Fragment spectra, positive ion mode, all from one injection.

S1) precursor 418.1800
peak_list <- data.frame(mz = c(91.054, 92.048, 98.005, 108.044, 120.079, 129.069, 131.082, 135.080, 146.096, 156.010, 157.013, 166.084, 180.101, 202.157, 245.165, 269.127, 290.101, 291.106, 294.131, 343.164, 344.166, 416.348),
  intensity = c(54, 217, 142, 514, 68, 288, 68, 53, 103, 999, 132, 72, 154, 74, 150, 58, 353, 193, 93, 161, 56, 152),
  ann = c("C7H7+", "C6H6N+", "C4H4NS+", "C6H6NO+", "C8H10N+", "C10H9+", NA, "C9H11O+", "C10H12N+", "C6H6NO2S+", NA, NA, "C10H14NO2+", "C14H20N+", NA, "C16H17N2O2+", "C18H14N2O2+•", "C19H17NS+•", NA, NA, NA, NA))
Result: [M+H]+ of C21H27N3O4S; best candidate, uncertain: CC(C)CN(CC1OC(=O)NC1Cc1ccccc1)S(=O)(=O)c1ccc(N)cc1. Class: Benzene and substituted derivatives. Confidence 0.54. Retention 4.4 min.
Candidates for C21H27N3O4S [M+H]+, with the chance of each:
  CC(C)CN(CC1OC(=O)NC1Cc1ccccc1)S(=O)(=O)c1ccc(N)cc1 0.54
  CC(C)CN(CC(O)C(Cc1ccccc1)N=C=O)S(=O)(=O)c1ccc(N)cc1 0.07
  none of these 0.39

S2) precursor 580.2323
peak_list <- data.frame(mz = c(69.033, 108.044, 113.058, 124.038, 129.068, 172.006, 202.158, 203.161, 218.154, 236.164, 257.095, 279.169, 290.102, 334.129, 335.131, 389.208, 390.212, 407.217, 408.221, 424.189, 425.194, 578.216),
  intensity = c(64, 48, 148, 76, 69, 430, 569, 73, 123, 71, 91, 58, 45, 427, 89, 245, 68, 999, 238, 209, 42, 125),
  ann = c("C4H5O+", "C6H6NO+", "C6H9O2+", "C6H6NO2+", "C10H9+", "C6H6NO3S+", "C14H20N+", NA, NA, "C11H26NO2S+", NA, "C15H23N2O3+", "C12H20NO5S+", "C14H24NO6S+", NA, NA, NA, NA, NA, NA, NA, NA))
Result: Tentative composition C27H38N3O9S+. Confidence 0.58. Retention 4.3 min.

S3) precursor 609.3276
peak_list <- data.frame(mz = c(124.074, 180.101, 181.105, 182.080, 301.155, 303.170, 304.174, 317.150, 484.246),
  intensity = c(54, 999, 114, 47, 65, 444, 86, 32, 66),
  ann = c("C7H10NO+", "C10H14NO2+", NA, "C9H12NO3+", NA, NA, NA, NA, "C31H34NO4+"))
Result: C33H45N4O7+; most likely C33H44N4O7 as [M+H]+. No structure assigned. Class: Tetrapyrroles and derivatives. Confidence 0.87. Retention 4.4 min.
Candidates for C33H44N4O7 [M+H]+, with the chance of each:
  CCC1=C(C)C(Cc2[nH]c(Cc3[nH]c(CC4NC(=O)C(C)=C4CCO)c(C)c3CCC(=O)O)c(CCC(=O)O)c2C)NC1=O 0.30
  CC=C1C(=O)NC(Cc2[nH]c(Cc3[nH]c(=CC4NC(=O)C(C)C4CC)c(=CO)c3CCC(=O)O)c(CCC(=O)O)c2C)C1C 0.04
  CCC1C(=O)NC(Cc2[nH]c(Cc3[nH]c(C=C4NC(=O)C(C)C4CC)c(C)c3CCC(=O)O)c(CCC(=O)O)c2C)C1=CO 0.04
  none of these 0.62

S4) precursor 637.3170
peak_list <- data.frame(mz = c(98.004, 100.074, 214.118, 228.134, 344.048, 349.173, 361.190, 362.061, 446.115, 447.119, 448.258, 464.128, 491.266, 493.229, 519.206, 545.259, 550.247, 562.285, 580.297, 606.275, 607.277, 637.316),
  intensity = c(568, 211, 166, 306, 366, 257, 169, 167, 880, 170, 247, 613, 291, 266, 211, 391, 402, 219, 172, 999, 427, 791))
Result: Precursor loses C2H5NO2 to 562.285. Retention 4.4 min.

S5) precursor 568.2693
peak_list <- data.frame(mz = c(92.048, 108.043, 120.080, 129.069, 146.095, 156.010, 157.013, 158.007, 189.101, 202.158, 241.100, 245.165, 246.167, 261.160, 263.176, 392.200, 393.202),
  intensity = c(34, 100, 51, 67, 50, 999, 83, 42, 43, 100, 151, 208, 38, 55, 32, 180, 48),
  ann = c(NA, "C6H6NO+", "C8H10N+", "C10H9+", "C10H12N+", "C6H6NO2S+", NA, "C5H4NO5+", "C11H13N2O+", "C14H20N+", NA, "C12H25N2OS+", NA, NA, NA, NA, NA))
Result: C27H42N3O8S+; most likely C27H41N3O8S as [M+H]+. No structure assigned. Confidence 0.70. Retention 4.4 min.

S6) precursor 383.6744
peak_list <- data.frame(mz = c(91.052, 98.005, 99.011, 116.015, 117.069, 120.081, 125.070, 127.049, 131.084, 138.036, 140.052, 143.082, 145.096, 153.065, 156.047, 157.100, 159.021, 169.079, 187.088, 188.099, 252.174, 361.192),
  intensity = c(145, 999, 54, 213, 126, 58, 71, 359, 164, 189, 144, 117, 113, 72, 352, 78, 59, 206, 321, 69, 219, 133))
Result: Small ions: 157.100 C12H13+, 131.084 C10H11+, 117.069 C9H9+. Retention 4.6 min.

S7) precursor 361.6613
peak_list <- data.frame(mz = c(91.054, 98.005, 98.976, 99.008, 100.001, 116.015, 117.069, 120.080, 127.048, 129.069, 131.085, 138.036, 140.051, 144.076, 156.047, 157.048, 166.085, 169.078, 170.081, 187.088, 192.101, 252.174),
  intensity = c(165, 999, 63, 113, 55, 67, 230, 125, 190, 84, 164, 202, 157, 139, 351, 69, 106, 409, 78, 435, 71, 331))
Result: Small ions: 131.085 C10H11+, 129.069 C10H9+, 120.080 C8H10N+, 117.069 C9H9+, 100.001 C3H2NO3+, 91.054 C7H7+. Commonly read as 91.054 (benzyl or tropylium), though other structures fit. Retention 4.6 min.

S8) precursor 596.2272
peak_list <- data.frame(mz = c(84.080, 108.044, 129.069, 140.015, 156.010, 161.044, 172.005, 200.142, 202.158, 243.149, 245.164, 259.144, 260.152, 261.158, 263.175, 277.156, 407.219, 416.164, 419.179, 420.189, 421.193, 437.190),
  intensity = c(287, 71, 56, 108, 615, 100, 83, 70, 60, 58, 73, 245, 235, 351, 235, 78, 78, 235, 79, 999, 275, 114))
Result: Precursor loses C6H12O6 to 416.164. Small ions: 129.069 C10H9+, 108.044 C6H6NO+, 84.080 C5H10N+. Commonly read as 84.080 (lysine or pipecolate immonium), though other structures fit. Retention 4.4 min.

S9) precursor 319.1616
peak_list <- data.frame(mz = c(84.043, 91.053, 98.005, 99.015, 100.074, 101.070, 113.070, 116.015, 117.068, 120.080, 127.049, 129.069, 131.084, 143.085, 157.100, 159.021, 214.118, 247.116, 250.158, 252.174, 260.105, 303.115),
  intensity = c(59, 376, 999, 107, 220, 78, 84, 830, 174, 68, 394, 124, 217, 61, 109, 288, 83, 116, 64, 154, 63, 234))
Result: Small ions: 131.084 C10H11+, 120.080 C8H10N+, 117.068 C9H9+, 113.070 C5H9N2O+, 101.070 C4H9N2O+, 91.053 C7H7+, 84.043 C4H6NO+. Commonly read as 91.053 (benzyl or tropylium), though other structures fit. Retention 4.4 min.

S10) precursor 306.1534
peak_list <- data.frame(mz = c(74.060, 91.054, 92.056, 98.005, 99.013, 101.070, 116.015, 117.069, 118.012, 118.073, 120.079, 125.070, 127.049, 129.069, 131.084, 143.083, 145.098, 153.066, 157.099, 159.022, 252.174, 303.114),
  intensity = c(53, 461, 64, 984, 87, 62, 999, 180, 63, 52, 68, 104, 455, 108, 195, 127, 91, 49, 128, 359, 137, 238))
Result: Small ions: 129.069 C10H9+, 101.070 C4H9N2O+, 91.054 C7H7+, 74.060 C3H8NO+. Commonly read as 91.054 (benzyl or tropylium), though other structures fit. Retention 4.3 min.

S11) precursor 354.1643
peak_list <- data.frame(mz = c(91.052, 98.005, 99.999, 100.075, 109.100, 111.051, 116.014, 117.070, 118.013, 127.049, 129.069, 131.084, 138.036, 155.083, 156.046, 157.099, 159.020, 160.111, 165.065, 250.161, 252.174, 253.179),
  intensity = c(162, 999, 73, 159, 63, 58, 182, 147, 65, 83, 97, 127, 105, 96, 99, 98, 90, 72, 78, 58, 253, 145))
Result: Small ions: 160.111 C11H14N+, 131.084 C10H11+, 129.069 C10H9+, 109.100 C8H13+. Retention 4.5 min.

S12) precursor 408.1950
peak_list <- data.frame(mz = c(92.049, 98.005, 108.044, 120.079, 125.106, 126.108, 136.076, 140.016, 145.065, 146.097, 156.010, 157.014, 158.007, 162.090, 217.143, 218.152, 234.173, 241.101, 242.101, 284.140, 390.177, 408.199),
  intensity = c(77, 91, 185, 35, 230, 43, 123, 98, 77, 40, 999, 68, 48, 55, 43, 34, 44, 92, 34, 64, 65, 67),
  ann = c("C6H6N+", "C4H4NS+", "C6H6NO+", NA, "C7H13N2+", NA, NA, "C6H6NOS+", NA, "C7H16NS+", "C6H6NO2S+", NA, NA, "C10H12NO+", NA, NA, NA, "C16H17S+", NA, "C13H22N3O2S+", NA, NA))
Result: C20H30N3O4S+; most likely C20H29N3O4S as [M+H]+. No structure assigned. Confidence 0.81. Retention 4.6 min.
Candidates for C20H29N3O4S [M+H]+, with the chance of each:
  CC(C)CN(CC(O)C(N)C(O)c1ccccc1)S(=O)(=O)c1ccc(N)cc1 (in silico) 0.06
  CC(C)(O)CN(CC(O)C(N)Cc1ccccc1)S(=O)(=O)c1ccc(N)cc1 0.06
  CC(C)CN(CC(O)C(N)Cc1cccc(O)c1)S(=O)(=O)c1ccc(N)cc1 (in silico) 0.05
  CC(C)CN(CC(O)C(N)Cc1ccccc1O)S(=O)(=O)c1ccc(N)cc1 (in silico) 0.04
  none of these 0.79

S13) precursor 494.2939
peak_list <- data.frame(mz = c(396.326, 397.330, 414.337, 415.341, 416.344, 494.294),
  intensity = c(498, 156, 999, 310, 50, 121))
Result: Tentative composition C27H44NO5S+. This scan alone may not settle the call. Retention 4.2 min.

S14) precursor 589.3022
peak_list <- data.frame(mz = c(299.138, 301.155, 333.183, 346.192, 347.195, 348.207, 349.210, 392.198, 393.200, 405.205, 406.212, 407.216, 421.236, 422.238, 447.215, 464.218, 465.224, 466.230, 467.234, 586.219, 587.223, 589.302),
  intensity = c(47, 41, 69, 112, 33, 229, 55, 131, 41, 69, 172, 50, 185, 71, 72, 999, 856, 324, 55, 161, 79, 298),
  ann = c("C17H19N2O3+", "C22H21O+", "C23H25O2+", "C24H26O2+•", NA, "C24H28O2+•", NA, "C28H26NO+", NA, NA, "C29H28NO+", NA, NA, NA, NA, "C31H30NO3+", "C28H33O6+", NA, NA, NA, NA, "precursor"))
Result: C33H41N4O6+; most likely C33H40N4O6 as [M+H]+. No structure assigned. Class: Tetrapyrroles and derivatives. Confidence 0.87. Retention 4.6 min.
Candidates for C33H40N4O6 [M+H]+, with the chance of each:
  CC=C1C(=CC2=NC(=Cc3[nH]c(CC4NC(=O)C(CC)=C4C)c(C)c3CCC(=O)O)C(CCC(=O)O)=C2C)NC(=O)C1C (in silico) 0.13
  none of these 0.87

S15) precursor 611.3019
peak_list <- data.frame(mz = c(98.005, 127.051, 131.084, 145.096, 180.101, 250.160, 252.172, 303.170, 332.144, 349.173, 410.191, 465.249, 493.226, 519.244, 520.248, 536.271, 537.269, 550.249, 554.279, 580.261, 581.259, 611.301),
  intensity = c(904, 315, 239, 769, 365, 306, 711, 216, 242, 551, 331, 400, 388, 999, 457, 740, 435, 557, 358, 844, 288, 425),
  ann = c(NA, NA, "C10H11+", "C6H13N2O2+", "C10H14NO2+", NA, "C18H22N+", NA, NA, "C18H25N2O5+", NA, "C19H37N4O9+", "C23H33N4O8+", "C25H35N4O8+", NA, NA, NA, "C25H36N5O9+", "C25H40N5O9+", NA, NA, "precursor"))
Result: Tentative composition C27H43N6O10+. This spectrum alone may not be enough to confirm it. Confidence 0.59. Retention 4.3 min.

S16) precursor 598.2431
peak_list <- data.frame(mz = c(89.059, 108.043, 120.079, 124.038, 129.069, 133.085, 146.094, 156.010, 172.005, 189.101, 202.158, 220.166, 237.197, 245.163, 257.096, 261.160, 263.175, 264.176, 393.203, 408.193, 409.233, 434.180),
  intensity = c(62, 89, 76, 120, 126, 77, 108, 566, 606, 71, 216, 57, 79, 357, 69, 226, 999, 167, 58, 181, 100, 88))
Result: Small ions: 133.085 C6H13O3+, 129.069 C10H9+, 89.059 C4H9O2+. Retention 4.2 min.

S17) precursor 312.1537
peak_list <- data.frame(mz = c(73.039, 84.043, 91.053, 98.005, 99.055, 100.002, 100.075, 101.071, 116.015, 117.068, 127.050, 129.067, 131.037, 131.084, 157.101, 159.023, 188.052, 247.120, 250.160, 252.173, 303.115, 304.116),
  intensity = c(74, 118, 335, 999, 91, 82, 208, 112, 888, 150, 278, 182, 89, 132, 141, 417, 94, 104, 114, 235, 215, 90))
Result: Small ions: 131.084 C10H11+, 117.068 C9H9+, 100.002 C3H2NO3+, 99.055 C4H7N2O+, 91.053 C7H7+, 73.039 C2H5N2O+. Commonly read as 91.053 (benzyl or tropylium), though other structures fit. Retention 4.3 min.

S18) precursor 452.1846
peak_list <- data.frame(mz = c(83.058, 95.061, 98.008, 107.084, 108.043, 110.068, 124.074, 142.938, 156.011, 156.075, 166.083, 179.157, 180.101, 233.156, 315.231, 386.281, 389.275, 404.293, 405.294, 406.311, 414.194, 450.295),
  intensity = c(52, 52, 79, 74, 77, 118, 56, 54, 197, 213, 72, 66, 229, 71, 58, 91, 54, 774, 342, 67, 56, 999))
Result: Ion formula C21H30N3O6S+; adduct and structure open. This scan alone may not settle the call. Much of the strong signal is not assigned to this ion. Retention 4.5 min.

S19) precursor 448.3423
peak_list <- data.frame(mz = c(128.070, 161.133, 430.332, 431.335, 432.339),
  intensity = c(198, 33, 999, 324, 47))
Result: Ion formula C27H46NO4+; adduct and structure open. Retention 4.2 min.

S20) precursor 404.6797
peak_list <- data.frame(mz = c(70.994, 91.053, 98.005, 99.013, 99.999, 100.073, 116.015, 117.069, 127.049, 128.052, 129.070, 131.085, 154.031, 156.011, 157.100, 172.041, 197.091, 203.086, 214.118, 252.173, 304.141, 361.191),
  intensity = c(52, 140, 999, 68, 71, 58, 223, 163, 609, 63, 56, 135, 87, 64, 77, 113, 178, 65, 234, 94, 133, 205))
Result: Small ions: 157.100 C12H13+, 131.085 C10H11+, 127.049 C5H7N2O2+, 117.069 C9H9+, 91.053 C7H7+. Retention 4.5 min.

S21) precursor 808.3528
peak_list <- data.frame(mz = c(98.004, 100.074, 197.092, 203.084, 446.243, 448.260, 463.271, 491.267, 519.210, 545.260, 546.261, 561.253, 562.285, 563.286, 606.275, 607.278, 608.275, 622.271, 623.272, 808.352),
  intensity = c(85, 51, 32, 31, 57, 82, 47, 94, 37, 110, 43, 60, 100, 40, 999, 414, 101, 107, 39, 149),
  ann = c("C4H4NS+", "C5H10NO+", NA, NA, NA, NA, NA, NA, NA, NA, NA, NA, NA, NA, NA, NA, NA, NA, NA, "precursor"))
Result: C40H54N7O7S2+; most likely C40H53N7O7S2 as [M+H]+. No structure assigned. Class: Carboxylic acids and derivatives. Confidence 0.86. Retention 4.5 min.
Candidates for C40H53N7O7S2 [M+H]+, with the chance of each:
  CN(Cc1csc(C(C)(C)OO)n1)C(=O)NC(CCN1CCOCC1)C(=O)NC(CCC(Cc1ccccc1)NC(=O)OCc1cncs1)Cc1ccccc1 (in silico) 0.08
  CN(Cc1csc(C(C)(O)CO)n1)C(=O)NC(CCN1CCOCC1)C(=O)NC(CCC(Cc1ccccc1)NC(=O)OCc1cncs1)Cc1ccccc1 (in silico) 0.07
  none of these 0.85

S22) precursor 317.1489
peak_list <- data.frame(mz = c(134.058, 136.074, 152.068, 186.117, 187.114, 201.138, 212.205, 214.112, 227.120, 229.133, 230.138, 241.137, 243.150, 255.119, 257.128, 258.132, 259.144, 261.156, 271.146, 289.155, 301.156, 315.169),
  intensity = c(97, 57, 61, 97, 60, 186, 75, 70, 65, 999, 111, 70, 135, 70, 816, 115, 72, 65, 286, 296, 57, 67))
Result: Tentative composition C17H21N2O4+. This spectrum alone may not be enough to confirm it. Retention 4.5 min.

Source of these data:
Organism: Homo sapiens
Instrument: maXis
Preparation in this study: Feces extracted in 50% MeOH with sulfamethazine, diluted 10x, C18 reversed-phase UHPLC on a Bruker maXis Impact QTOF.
Sample metadata: treatment: no buffer; material: feces; extract: 50% methanol; clinical group: HIV infection with opioid and methamphetamine addiction; method: C18 RP-UHPLC, Bruker maXis Impact
Dataset: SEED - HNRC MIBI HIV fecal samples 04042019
Tags: CMI, SEED, HIV, fecal, Human
Accession: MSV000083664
